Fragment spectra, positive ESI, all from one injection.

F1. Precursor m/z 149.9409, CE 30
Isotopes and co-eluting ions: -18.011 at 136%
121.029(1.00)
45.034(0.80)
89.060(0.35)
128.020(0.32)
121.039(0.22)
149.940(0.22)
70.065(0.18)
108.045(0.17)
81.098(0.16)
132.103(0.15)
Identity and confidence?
Unassigned. RT = 0.9 min

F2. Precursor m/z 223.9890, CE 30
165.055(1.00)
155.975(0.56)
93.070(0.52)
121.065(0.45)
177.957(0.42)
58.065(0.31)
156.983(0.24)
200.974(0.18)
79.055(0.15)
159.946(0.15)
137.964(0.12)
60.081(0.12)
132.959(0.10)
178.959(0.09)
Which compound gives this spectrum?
Reads as inorganic or metal-containing ion. This scan alone may not settle the call. (p = 0.78) The spectrum may be mixed. RT = 0.9 min

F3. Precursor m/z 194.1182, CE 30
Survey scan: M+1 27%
194.118(1.00) (C11H16NO2+ (precursor))
135.044(0.84) (C8H7O2+)
58.065(0.23) (C3H8N+)
142.979(0.17)
45.034(0.13) (C2H5O+)
60.081(0.13) (C3H10N+)
166.985(0.13)
170.974(0.12)
148.061(0.09)
63.927(0.08)
133.067(0.07)
89.059(0.07)
149.013(0.07)
60.037(0.07)
Best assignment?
Ion C11H16NO2+, likely [M+H]+ of C11H15NO2; structure open. (p = 0.72). RT = 0.9 min

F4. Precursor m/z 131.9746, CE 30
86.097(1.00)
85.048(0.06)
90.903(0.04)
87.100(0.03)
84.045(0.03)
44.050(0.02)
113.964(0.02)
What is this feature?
Likely iron adduct ion: FeC2H6NO2+. This scan alone may not settle the call. (p = 0.95) The spectrum may be mixed. RT = 0.9 min

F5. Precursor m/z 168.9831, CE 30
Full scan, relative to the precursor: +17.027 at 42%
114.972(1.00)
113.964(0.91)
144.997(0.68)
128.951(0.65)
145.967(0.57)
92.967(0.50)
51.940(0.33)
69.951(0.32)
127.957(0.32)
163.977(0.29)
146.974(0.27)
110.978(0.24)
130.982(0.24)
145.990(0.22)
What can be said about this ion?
Reads as inorganic or metal-containing ion. (p = 0.80). RT = 1.0 min

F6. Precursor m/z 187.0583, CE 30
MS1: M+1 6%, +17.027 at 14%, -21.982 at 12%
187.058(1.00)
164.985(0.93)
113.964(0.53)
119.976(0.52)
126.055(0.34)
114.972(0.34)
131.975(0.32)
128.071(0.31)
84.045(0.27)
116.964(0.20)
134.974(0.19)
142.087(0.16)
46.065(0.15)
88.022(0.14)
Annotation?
The ion is C6H12NaO5+. Another ion of the same compound would help confirm this. Much of the strong signal is not assigned to this ion. RT = 0.9 min

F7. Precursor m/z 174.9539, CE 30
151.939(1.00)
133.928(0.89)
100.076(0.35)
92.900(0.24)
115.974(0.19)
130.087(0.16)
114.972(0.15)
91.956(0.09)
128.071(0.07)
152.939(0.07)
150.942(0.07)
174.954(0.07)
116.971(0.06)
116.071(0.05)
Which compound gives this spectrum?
Reads as inorganic or metal-containing ion. (p = 0.80) The spectrum may be mixed. RT = 0.9 min

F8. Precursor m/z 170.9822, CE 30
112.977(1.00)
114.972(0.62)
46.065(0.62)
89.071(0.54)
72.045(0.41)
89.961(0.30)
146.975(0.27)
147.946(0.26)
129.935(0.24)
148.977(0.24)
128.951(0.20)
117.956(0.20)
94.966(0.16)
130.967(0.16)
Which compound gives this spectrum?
Reads as inorganic or metal-containing ion. (p = 0.80) The spectrum may be mixed. RT = 0.9 min

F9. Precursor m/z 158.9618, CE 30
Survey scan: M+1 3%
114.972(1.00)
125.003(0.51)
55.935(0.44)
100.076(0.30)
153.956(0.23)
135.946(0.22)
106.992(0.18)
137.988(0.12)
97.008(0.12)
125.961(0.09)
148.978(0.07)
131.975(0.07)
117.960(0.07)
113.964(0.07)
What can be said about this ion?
Reads as inorganic or metal-containing ion. (p = 0.80). RT = 1.0 min

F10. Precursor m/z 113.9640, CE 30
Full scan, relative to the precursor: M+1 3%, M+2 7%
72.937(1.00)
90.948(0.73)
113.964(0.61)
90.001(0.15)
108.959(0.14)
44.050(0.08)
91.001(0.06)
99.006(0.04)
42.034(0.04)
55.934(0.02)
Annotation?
Likely iron adduct ion: FeC2H4NO+. (p = 0.97). RT = 1.0 min

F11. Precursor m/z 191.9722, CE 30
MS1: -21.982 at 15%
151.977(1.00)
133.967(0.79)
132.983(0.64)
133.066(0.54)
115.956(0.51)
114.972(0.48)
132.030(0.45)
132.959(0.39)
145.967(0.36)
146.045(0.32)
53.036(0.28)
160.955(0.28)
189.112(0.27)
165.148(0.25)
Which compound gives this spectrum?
Reads as inorganic or metal-containing ion. (p = 0.65). RT = 1.0 min

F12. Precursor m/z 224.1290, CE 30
224.129(1.00) (C12H18NO3+ (precursor))
165.055(0.95) (C9H9O3+)
155.975(0.53)
93.070(0.44) (C7H9+)
121.065(0.44) (C8H9O+)
177.957(0.41)
200.973(0.27)
58.065(0.25) (C3H8N+)
156.984(0.24)
60.081(0.18) (C3H10N+)
79.054(0.15) (C6H7+)
174.994(0.08)
132.960(0.08)
173.986(0.08)
Best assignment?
Best ion formula, uncertain: C12H18NO3+. (p = 0.76) The spectrum may be mixed. RT = 0.9 min

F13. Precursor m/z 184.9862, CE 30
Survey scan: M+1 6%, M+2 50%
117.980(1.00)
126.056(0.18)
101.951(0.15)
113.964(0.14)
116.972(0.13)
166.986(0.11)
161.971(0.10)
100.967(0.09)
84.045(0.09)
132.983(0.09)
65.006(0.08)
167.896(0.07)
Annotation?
Reads as inorganic or metal-containing ion. (p = 0.65). RT = 0.9 min

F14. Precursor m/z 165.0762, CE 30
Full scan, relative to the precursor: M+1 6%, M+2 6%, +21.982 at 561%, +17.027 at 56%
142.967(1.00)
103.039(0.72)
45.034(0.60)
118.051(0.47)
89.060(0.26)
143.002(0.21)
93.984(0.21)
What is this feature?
Ion C6H13O5+, likely [M+H]+ of C6H12O5; structure open. Much of the strong signal is not assigned to this ion. RT = 1.0 min

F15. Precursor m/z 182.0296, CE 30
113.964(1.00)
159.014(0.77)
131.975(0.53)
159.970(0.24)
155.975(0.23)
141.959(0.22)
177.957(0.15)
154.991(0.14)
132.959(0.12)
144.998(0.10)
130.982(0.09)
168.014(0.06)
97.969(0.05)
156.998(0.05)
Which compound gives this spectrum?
Reads as inorganic or metal-containing ion. This scan alone may not settle the call. (p = 0.78). RT = 1.0 min

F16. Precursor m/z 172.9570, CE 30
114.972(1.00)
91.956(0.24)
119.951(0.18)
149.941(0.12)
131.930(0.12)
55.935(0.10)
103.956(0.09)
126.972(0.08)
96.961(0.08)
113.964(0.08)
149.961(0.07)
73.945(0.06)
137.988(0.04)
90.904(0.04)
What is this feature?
Reads as inorganic or metal-containing ion. (p = 0.80) The spectrum may be mixed. RT = 1.0 min

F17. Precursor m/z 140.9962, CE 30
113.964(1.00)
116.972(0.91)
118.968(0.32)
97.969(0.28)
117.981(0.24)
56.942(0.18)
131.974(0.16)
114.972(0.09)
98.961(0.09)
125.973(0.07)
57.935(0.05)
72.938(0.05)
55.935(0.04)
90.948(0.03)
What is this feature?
Reads as inorganic or metal-containing ion. (p = 0.80) The spectrum may be mixed. RT = 0.9 min

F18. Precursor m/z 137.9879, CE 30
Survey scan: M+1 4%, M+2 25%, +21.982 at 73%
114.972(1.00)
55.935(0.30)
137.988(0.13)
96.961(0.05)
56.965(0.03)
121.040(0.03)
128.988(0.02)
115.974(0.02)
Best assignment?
Reads as inorganic or metal-containing ion. (p = 0.80). RT = 1.0 min

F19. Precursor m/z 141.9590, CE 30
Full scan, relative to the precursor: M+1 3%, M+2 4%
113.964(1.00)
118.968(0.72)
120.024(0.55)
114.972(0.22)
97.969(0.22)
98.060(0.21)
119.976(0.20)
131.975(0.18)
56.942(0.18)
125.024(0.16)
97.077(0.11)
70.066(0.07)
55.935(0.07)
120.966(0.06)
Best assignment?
Reads as inorganic or metal-containing ion. (p = 0.80). RT = 0.9 min

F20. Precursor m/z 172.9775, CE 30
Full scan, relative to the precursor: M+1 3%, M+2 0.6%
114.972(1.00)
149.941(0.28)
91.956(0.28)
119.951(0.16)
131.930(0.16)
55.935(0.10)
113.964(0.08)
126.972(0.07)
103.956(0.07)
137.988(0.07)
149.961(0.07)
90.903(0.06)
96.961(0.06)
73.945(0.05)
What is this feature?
Reads as inorganic or metal-containing ion. (p = 0.80). RT = 0.9 min

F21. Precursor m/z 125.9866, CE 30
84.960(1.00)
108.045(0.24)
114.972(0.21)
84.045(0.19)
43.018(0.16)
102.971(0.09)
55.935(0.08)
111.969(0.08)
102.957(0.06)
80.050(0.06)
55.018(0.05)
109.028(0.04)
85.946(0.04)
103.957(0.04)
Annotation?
Likely calcium adduct ion: CaC3H4NO2+. (p = 0.65). RT = 0.9 min

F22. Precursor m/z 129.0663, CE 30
84.045(1.00) (C4H6NO+)
129.066(0.37) (C5H9N2O2+ (precursor))
114.972(0.15)
97.008(0.10)
113.964(0.06)
120.024(0.05)
78.997(0.04)
84.081(0.03)
55.935(0.02)
82.065(0.02)
56.050(0.02)
Annotation?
The ion is C5H9N2O2+. Class: Carboxylic acids and derivatives. This scan alone may not settle the call. (p = 0.98) The spectrum may be mixed. RT = 1.0 min.
Possible structures (probability): Glutamine, NC(=O)CCC(N)C(=O)O as [M+H-H2O]+, p=30% | Pyroglutamic acid amide, NC(=O)C1CCC(=O)N1 as [M+H]+, p=6% | Isoglutamine, NC(=O)C(N)CCC(=O)O as [M+H-H2O]+, p=5% | something else, p=59%

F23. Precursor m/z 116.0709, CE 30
70.065(1.00) (C4H8N+ pyrrolinium (proline/pyrrolidine immonium))
116.071(0.54) (C5H10NO2+ (precursor))
113.964(0.17)
42.034(0.11) (C2H4N+)
74.938(0.08)
100.076(0.08)
92.948(0.05)
72.938(0.05)
88.076(0.05) (C4H10NO+)
72.081(0.03)
72.045(0.03)
76.991(0.03)
51.958(0.03)
70.029(0.03)
Which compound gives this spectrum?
Likely Proline, O=C(O)C1CCCN1 (C5H9NO2, [M+H]+). Class: Carboxylic acids and derivatives. (p = 0.78) The spectrum may be mixed. RT = 0.9 min.
Possible structures for C5H9NO2 [M+H]+ (probability): Proline, O=C(O)C1CCCN1, p=78% | something else, p=22%

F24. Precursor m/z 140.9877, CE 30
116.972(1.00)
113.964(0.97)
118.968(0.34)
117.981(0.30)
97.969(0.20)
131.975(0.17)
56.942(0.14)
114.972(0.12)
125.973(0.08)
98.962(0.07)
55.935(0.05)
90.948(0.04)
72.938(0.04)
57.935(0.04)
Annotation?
Reads as inorganic or metal-containing ion. (p = 0.80) The spectrum may be mixed. RT = 1.0 min

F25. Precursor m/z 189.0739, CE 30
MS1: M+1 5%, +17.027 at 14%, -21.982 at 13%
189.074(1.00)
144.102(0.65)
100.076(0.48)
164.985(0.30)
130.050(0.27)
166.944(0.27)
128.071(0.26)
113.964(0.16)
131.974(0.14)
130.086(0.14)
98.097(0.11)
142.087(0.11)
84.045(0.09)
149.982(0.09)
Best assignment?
Best ion formula, uncertain: C6H14NaO5+. Another ion of the same compound would help confirm this. Much of the strong signal is not assigned to this ion. RT = 0.9 min

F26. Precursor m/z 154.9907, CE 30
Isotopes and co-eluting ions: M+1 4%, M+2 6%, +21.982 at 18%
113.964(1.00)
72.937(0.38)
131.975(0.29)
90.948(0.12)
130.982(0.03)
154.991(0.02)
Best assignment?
Reads as inorganic or metal-containing ion. (p = 0.80). RT = 1.0 min

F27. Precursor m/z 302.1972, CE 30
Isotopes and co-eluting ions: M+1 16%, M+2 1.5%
102.092(1.00) (C5H12NO+)
123.117(0.30) (C9H15+)
302.198(0.23) (C15H28NO5+ (precursor))
62.060(0.09) (C2H8NO+)
128.108(0.04)
81.070(0.04)
103.095(0.03)
124.120(0.02)
Identity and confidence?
Tentatively CC1(C)CC(OC(=O)CCC(=O)O)CC(C)(C)N1CCO (C15H27NO5, [M+H]+). (p = 0.65). RT = 0.9 min.
Possible structures for C15H27NO5 [M+H]+ (probability): CC1(C)CC(OC(=O)CCC(=O)O)CC(C)(C)N1CCO, p=65% | CC1(C)CC(O)CC(C)(C)N1CCOC(=O)CCC(=O)O, p=5% | CCON1C(C)(C)CC(OC(=O)CCC(=O)O)CC1(C)C, p=4% | CC(O)N1C(C)(C)CC(OC(=O)CCC(=O)O)CC1(C)C, p=3% | something else, p=23%

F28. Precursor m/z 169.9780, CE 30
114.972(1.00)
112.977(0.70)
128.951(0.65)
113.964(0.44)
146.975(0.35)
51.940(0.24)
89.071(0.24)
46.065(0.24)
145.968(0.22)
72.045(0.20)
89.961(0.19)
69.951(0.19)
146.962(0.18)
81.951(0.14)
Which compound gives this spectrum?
Reads as inorganic or metal-containing ion. (p = 0.80). RT = 1.0 min

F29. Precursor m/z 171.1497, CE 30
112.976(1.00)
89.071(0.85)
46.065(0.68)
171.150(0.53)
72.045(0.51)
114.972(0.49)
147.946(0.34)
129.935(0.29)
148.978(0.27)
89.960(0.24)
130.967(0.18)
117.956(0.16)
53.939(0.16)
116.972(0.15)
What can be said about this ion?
The ion is C9H19N2O+. This scan alone may not settle the call. Much of the strong signal is not assigned to this ion. The spectrum may be mixed. RT = 0.9 min

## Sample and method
Acquired on: Thermo Orbitrap Exploris 120
Method: positive ion mode
Group: thermophile
Strain: isolate FR1
Treatment: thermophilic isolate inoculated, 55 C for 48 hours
Material: sterilized milk culture
Sample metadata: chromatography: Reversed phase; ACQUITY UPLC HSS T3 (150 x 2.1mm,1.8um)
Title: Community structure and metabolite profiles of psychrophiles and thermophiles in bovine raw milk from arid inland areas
